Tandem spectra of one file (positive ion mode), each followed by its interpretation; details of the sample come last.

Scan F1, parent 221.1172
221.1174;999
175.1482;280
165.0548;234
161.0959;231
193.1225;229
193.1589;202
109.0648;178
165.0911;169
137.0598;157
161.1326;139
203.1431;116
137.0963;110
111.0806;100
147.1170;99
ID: Best ion formula, uncertain: C13H17O3+. It comes off at 20.7 min.
Peaks:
221.1174 = precursor
193.1225 = C12H17O2+ loss of CO
165.0911 = C10H13O2+ loss of C3H4O
165.0548 = C9H9O3+ loss of C4H8
161.0959 = C11H13O+ loss of C2H4O2
147.1170 = C11H15+ loss of C2H2O3
137.0963 = C9H13O+ loss of C4H4O2
137.0598 = C8H9O2+ loss of C5H8O
111.0806 = C7H11O+
109.0648 = C7H9O+

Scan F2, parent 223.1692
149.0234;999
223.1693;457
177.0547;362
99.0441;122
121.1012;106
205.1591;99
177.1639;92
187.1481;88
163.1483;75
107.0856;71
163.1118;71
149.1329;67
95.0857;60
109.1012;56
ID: Composition C14H23O2+; not identified further. Some main peaks are unassigned, so the spectrum may be mixed. It comes off at 20.7 min.

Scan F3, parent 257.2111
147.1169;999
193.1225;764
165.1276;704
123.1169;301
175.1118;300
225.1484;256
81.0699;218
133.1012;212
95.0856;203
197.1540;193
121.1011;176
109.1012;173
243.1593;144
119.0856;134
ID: C15H29O3+; most likely C15H28O3 as [M+H]+. No structure assigned. Some main peaks are unassigned, so the spectrum may be mixed. It comes off at 20.7 min.

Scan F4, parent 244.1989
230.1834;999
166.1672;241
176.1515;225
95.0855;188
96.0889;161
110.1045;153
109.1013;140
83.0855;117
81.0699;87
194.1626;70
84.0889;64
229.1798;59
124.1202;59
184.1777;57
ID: Best ion formula, uncertain: C14H27O3+. What was isolated is the M+1 isotope of that ion. It comes off at 20.7 min.

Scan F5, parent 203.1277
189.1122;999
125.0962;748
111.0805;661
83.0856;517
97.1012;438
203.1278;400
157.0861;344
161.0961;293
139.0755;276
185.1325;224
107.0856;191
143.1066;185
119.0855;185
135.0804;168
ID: Likely Sebacic acid, O=C(O)CCCCCCCCC(=O)O or a close isomer (C10H18O4, [M+H]+). It comes off at 20.8 min.
Ranked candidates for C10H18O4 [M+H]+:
Sebacic acid, O=C(O)CCCCCCCCC(=O)O (0.18)
COC(=O)CCCCCCCC(=O)O (0.05)
none of these (0.77)
Peaks:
203.1278 = precursor
189.1122 = C9H17O4+ loss of CH2
157.0861 = C8H13O3+ loss of C2H6O
143.1066 = C8H15O2+ loss of C2H4O2
139.0755 = C8H11O2+ loss of C2H8O2
135.0804 = C9H11O+ loss of CH8O3
125.0962 = C8H13O+ loss of C2H6O3
119.0855 = C9H11+ loss of CH8O4
111.0805 = C7H11O+ loss of C3H8O3
107.0856 = C8H11+ loss of C2H8O4
97.1012 = C7H13+
83.0856 = C6H11+

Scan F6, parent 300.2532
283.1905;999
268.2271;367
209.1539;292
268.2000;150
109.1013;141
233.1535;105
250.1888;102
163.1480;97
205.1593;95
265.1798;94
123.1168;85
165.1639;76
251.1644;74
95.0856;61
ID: Best ion formula, uncertain: C17H34NO3+. Some main peaks are unassigned, so the spectrum may be mixed. It comes off at 20.8 min.

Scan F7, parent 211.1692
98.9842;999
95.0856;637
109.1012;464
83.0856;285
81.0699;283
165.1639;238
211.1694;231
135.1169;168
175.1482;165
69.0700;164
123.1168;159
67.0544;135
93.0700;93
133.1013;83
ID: Composition C13H23O2+; not identified further. It comes off at 20.8 min.
Peaks:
211.1694 = precursor
175.1482 = C13H19+ loss of 2 H2O
165.1639 = C12H21+ loss of CH2O2
135.1169 = C10H15+ loss of C3H8O2
133.1013 = C10H13+ loss of C3H10O2
123.1168 = C9H15+ loss of C4H8O2
109.1012 = C8H13+
95.0856 = C7H11+
93.0700 = C7H9+
83.0856 = C6H11+
81.0699 = C6H9+
69.0700 = C5H9+
67.0544 = C5H7+

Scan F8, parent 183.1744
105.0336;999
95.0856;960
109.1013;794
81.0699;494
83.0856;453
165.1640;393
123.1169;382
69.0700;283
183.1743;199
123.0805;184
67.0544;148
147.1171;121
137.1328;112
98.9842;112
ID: C12H23O+; most likely C12H22O as [M+H]+. No structure assigned. It comes off at 20.8 min.
Peaks:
183.1743 = precursor
165.1640 = C12H21+ loss of H2O
137.1328 = C10H17+ loss of C2H6O
123.1169 = C9H15+ loss of C3H8O
109.1013 = C8H13+ loss of C4H10O
95.0856 = C7H11+ loss of C5H12O
83.0856 = C6H11+
81.0699 = C6H9+
69.0700 = C5H9+
67.0544 = C5H7+

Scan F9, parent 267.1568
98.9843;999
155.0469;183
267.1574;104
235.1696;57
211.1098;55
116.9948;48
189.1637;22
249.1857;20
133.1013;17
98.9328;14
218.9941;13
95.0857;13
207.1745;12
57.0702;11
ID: Best ion formula, uncertain: C13H24NaO4+. This ion alone may not settle the call. It comes off at 20.8 min.

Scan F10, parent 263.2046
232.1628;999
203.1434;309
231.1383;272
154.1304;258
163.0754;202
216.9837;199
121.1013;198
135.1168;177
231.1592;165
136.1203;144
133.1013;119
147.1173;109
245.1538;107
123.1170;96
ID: Losses from the precursor: CH5N to 232.1628. It comes off at 20.8 min.

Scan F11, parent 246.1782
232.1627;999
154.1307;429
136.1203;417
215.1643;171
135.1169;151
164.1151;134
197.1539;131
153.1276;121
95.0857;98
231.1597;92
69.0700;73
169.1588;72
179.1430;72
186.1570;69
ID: Best ion formula, uncertain: C13H25O4+. What was isolated is the M+1 isotope of that ion. It comes off at 20.8 min.

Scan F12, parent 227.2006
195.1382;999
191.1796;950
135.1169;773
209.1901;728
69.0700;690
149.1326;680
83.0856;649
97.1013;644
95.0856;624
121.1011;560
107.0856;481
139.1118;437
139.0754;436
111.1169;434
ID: Composition C14H27O2+; not identified further. It comes off at 20.8 min.
Peaks:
209.1901 = C14H25O+ loss of H2O
191.1796 = C14H23+ loss of 2 H2O
149.1326 = C11H17+ loss of C3H10O2
139.1118 = C9H15O+ loss of C5H12O
121.1011 = C9H13+
111.1169 = C8H15+
107.0856 = C8H11+
97.1013 = C7H13+
95.0856 = C7H11+
83.0856 = C6H11+
69.0700 = C5H9+

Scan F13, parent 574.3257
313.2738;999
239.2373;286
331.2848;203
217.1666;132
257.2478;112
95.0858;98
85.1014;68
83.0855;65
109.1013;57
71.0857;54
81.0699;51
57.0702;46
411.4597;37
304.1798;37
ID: A weak lead: SQMG 16:0, C25H48O11S, [M+NH4]+. It comes off at 20.8 min.
Peaks:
331.2848 = C19H39O4+
313.2738 = C19H37O3+
257.2478 = C16H33O2+
239.2373 = C16H31O+
109.1013 = C8H13+
95.0858 = C7H11+
85.1014 = C6H13+
83.0855 = C6H11+
81.0699 = C6H9+
71.0857 = C5H11+
57.0702 = C4H9+

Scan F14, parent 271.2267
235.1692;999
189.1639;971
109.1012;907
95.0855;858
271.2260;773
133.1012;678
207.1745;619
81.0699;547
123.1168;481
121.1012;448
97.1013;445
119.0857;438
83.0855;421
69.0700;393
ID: C16H31O3+; most likely C16H30O3 as [M+H]+. No structure assigned. It comes off at 20.8 min.
Peaks:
271.2260 = precursor
207.1745 = C14H23O+ loss of C2H8O2
189.1639 = C14H21+ loss of C2H10O3
133.1012 = C10H13+
123.1168 = C9H15+
121.1012 = C9H13+
119.0857 = C9H11+
109.1012 = C8H13+
97.1013 = C7H13+
95.0855 = C7H11+
83.0855 = C6H11+
81.0699 = C6H9+
69.0700 = C5H9+

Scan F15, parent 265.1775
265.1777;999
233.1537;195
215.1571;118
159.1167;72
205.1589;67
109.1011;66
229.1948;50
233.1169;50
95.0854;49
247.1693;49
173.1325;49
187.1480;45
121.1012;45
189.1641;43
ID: Best ion formula, uncertain: C14H26NaO3+. This scan alone may not settle the call. It comes off at 20.9 min.
Peaks:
265.1777 = precursor
205.1589 = C14H21O+ loss of H5NaO2
189.1641 = C14H21+ loss of H5NaO3
187.1480 = C14H19+ loss of H7NaO3
173.1325 = C13H17+ loss of CH9NaO3
159.1167 = C12H15+
121.1012 = C9H13+
109.1011 = C8H13+
95.0854 = C7H11+

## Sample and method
Source given for the study: environmental samples
Study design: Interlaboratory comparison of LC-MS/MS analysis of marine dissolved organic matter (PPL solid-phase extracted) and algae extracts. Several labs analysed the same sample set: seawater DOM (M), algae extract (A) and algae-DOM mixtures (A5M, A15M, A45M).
Method: laboratory 24
Extract: PPL solid-phase extraction
Material: algae extract 5% in marine DOM
Dataset: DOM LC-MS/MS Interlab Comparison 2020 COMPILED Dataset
